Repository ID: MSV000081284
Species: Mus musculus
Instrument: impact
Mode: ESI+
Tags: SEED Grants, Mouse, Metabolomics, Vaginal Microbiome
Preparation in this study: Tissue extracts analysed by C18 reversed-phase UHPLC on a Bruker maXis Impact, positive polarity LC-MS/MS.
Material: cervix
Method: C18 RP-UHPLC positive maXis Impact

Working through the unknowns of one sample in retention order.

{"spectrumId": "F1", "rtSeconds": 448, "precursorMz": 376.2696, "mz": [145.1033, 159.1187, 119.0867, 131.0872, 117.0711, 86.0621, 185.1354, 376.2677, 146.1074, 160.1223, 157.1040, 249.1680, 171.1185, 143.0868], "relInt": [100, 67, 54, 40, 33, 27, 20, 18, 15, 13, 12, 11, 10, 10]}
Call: By mass alone: 143.0868 C11H11+, 119.0867 C9H11+, 117.0711 C9H9+. No formula scored well. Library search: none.

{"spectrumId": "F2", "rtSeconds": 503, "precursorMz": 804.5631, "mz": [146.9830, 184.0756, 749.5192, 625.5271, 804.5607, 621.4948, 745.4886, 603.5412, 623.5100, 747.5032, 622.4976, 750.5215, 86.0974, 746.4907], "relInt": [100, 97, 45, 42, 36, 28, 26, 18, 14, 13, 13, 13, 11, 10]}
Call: Mass differences fit C3H9N to 745.4886. By mass alone: 86.0974 C5H12N+. No formula scored well. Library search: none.

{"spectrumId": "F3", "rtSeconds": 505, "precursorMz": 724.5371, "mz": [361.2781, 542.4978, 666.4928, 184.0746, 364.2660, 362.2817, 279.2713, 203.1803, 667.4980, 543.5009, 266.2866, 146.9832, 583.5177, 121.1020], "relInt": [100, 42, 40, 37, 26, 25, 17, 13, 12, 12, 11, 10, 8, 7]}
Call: By mass alone: 121.1020 C9H13+. Candidate ion formulas, none certain: C41H74NO9+ (84% of fragment height). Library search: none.

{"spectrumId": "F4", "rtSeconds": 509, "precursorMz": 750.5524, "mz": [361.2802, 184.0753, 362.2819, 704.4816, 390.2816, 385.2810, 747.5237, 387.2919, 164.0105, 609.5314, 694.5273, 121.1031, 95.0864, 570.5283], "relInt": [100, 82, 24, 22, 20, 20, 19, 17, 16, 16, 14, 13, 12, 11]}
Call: Mass differences fit C2H8NO4P to 609.5314. By mass alone: 95.0864 C7H11+. No formula scored well. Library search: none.

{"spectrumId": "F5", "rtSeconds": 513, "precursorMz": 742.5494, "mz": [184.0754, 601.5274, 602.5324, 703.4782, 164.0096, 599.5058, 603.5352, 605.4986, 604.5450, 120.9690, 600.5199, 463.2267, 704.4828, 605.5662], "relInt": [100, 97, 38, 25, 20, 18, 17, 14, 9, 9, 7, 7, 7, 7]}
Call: Mass differences fit C2H8NO4P to 601.5274. Candidate ion formulas, none certain: C41H76NO10+ (73% of fragment height). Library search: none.

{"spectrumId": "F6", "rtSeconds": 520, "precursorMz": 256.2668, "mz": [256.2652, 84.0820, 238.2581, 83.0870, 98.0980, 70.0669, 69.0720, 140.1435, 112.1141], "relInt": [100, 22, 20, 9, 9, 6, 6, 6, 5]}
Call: By mass alone: 84.0820 C5H10N+. No formula scored well. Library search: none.

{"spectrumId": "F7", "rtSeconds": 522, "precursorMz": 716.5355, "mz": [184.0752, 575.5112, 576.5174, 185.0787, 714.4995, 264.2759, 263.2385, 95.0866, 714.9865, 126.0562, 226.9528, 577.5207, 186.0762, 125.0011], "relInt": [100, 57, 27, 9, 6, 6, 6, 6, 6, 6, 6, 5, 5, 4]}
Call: By mass alone: 126.0562 C6H8NO2+, 95.0866 C7H11+. No formula scored well. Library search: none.

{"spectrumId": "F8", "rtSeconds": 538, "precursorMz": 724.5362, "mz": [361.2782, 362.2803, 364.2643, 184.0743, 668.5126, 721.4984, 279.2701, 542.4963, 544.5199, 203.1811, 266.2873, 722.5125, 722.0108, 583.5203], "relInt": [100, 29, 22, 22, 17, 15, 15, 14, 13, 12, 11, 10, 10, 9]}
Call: Candidate ion formulas, none certain: C41H74NO9+ (68% of fragment height). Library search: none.

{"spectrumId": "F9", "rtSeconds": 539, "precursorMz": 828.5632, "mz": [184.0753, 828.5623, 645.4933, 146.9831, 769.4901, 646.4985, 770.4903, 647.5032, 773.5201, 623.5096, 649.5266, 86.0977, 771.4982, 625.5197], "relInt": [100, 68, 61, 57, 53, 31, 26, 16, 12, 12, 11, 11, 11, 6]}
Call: Mass differences fit C3H9N to 769.4901. By mass alone: 86.0977 C5H12N+. No formula scored well. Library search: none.

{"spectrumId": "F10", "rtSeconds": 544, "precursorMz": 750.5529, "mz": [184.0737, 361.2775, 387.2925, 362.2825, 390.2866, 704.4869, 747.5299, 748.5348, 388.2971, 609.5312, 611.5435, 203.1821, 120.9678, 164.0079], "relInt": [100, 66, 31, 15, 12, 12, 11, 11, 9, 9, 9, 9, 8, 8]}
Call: No formula scored well. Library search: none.

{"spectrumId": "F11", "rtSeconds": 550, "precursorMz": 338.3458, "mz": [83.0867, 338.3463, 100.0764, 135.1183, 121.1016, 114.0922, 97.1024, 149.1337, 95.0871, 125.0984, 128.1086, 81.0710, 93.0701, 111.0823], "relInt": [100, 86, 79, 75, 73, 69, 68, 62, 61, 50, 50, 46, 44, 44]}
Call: By mass alone: 121.1016 C9H13+, 114.0922 C6H12NO+, 100.0764 C5H10NO+, 97.1024 C7H13+, 93.0701 C7H9+, 83.0867 C6H11+, 81.0710 C6H9+. No formula scored well. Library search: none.

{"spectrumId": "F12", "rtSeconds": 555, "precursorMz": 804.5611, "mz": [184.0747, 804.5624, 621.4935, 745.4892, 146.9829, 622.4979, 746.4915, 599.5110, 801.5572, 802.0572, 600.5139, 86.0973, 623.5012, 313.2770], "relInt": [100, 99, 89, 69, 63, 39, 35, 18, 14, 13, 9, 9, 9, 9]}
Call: Mass differences fit C3H9N to 745.4892. By mass alone: 86.0973 C5H12N+. No formula scored well. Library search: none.

{"spectrumId": "F13", "rtSeconds": 562, "precursorMz": 756.5598, "mz": [184.0752, 146.9825, 756.5630, 754.5441, 697.4885, 695.4670, 571.4752, 549.4896, 573.4925, 551.5090, 696.4767, 572.4836, 86.0973, 698.4943], "relInt": [100, 38, 16, 16, 11, 11, 9, 7, 7, 6, 5, 4, 4, 4], "label": ["C12H10NO+", "", "C42H79NO8P+ precursor", "", "", "", "C37H63O4+", "C35H65O4+", "", "", "", "", "", ""]}
Call: Likely formula C42H78NO8P ([M+H]+, ion C42H79NO8P+). Likely class: Glycerophospholipids. Confidence 0.87.

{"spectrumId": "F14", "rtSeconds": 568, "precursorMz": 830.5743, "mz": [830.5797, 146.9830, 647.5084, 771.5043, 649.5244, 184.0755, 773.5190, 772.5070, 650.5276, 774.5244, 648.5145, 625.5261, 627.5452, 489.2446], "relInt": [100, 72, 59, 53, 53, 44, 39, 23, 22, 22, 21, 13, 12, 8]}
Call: Mass differences fit C3H9N to 771.5043. No formula scored well. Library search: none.

{"spectrumId": "F15", "rtSeconds": 582, "precursorMz": 780.5619, "mz": [184.0747, 146.9828, 780.5623, 721.4877, 597.4914, 723.5026, 575.5113, 722.4914, 598.4953, 599.5066, 86.0984, 577.5247, 724.5069, 576.5167], "relInt": [100, 71, 41, 29, 26, 16, 15, 13, 13, 12, 8, 8, 7, 6], "label": ["", "", "C44H79NO8P+ precursor", "", "", "", "", "", "", "C39H67O4+", "", "", "", ""]}
Call: A weak lead: PC 36:5, C44H78NO8P, [M+H]+. Confidence 0.58.

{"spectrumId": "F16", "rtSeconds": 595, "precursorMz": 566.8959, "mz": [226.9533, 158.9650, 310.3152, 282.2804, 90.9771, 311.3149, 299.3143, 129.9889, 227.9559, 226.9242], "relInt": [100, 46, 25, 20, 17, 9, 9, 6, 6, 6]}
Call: Reads as inorganic or metal-containing ion. Confidence 0.80.

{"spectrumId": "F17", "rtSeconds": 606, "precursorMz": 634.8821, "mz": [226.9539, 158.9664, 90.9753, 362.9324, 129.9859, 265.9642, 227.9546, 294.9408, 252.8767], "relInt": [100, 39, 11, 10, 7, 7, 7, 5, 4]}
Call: Reads as inorganic or metal-containing ion. Confidence 0.80.

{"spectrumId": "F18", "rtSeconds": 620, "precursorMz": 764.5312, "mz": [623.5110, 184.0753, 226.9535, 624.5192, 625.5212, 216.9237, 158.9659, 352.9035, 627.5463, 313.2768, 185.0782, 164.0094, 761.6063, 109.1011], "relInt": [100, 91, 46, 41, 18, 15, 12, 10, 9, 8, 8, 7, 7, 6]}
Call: Mass differences fit C2H8NO4P to 623.5110. By mass alone: 109.1011 C8H13+. No formula scored well. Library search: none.

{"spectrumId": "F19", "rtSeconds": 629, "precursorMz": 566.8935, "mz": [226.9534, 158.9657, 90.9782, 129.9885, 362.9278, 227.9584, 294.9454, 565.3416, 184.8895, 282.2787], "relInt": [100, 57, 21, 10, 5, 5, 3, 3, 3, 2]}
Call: Reads as inorganic or metal-containing ion. Confidence 0.80.

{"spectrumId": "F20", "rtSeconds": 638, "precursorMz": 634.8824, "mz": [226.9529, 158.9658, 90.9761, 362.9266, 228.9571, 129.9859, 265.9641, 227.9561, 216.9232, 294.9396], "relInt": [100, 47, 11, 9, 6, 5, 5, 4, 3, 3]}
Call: Reads as inorganic or metal-containing ion. Confidence 0.80.

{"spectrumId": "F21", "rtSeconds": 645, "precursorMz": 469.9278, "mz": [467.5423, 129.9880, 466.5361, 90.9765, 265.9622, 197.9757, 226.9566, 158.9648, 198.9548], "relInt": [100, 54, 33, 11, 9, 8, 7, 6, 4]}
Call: Reads as inorganic or metal-containing ion. Confidence 0.80.

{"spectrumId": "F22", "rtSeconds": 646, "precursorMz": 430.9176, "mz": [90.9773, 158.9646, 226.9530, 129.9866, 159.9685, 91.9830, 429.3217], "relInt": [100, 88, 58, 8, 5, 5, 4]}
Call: Likely salt cluster ion: C6H6O12Na7+. Confidence 0.84.

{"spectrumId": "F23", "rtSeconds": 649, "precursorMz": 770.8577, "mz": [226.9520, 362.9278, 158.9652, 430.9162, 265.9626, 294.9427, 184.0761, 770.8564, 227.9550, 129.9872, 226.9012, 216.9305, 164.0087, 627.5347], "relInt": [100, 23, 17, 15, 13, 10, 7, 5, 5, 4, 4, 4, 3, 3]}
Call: Likely salt cluster ion: C11H7O18F6Na10+. A better scan would help confirm this. Confidence 0.65.

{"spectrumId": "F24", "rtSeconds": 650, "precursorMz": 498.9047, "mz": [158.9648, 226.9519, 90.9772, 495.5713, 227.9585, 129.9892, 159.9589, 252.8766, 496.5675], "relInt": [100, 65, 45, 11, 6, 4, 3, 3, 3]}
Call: Likely salt cluster ion: C7H3O10F6Na6+. Confidence 0.96.

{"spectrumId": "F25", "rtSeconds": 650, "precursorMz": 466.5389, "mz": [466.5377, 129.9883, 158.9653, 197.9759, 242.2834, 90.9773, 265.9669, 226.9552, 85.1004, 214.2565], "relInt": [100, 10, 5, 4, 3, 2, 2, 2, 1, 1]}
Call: Reads as inorganic or metal-containing ion. Confidence 0.80.

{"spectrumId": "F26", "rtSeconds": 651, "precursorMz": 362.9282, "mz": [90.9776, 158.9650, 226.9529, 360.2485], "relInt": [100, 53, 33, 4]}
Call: Reads as inorganic or metal-containing ion. Confidence 0.80.

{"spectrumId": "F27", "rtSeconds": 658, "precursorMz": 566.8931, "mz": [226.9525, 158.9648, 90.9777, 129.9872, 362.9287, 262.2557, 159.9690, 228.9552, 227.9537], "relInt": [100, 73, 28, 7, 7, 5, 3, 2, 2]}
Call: Reads as inorganic or metal-containing ion. Confidence 0.80.

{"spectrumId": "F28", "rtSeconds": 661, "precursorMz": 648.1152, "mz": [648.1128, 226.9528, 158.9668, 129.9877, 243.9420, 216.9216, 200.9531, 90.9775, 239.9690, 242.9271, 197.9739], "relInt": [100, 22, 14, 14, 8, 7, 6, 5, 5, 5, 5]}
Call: Reads as inorganic or metal-containing ion. Confidence 0.80.

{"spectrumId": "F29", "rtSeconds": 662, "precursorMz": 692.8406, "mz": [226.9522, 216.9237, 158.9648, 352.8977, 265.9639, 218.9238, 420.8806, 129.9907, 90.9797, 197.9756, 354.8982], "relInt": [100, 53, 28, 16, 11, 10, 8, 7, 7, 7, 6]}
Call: Reads as inorganic or metal-containing ion. Confidence 0.80.
